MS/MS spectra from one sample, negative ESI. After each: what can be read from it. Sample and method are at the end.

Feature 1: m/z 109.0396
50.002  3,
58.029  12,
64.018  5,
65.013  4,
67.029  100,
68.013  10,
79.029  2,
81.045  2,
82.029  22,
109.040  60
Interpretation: Precursor loses HCN to 82.029, C2H2O to 67.029. Fragments with one fitting formula: 82.029 C4H4NO-, 68.013 C3H2NO-, 67.029 C3H3N2-. Retention time: 0.0 min. Collision energy 35.

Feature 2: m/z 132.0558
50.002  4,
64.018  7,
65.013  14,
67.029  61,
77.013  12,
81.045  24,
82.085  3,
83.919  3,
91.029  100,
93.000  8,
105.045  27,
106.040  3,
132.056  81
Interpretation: Precursor loses HCN to 105.045. Fragments with one fitting formula: 105.045 C6H5N2-, 91.029 C5H3N2-, 64.018 C4H2N-. Retention time: 0.0 min. Collision energy 35.

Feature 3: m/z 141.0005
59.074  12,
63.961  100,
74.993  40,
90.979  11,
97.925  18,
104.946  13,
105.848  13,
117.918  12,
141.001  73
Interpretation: Reads as inorganic or metal-containing ion. Estimated probability 0.80. Retention time: 0.1 min. Collision energy 35.

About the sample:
MS platform: Q Exactive
Preparation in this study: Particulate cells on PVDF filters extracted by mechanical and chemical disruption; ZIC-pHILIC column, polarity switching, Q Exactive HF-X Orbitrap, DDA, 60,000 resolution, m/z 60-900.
Setting: Puget Sound seawater, 8 m depth, summer
Method: HILIC negative mode DDA
Dose: 90 nM
Material: marine particulate matter on filter
Latitude and longitude as deposited: 48.15 N, 123.01 W
Treatment: 13C7,15N-labelled homarine
Time: 24 hours
Study: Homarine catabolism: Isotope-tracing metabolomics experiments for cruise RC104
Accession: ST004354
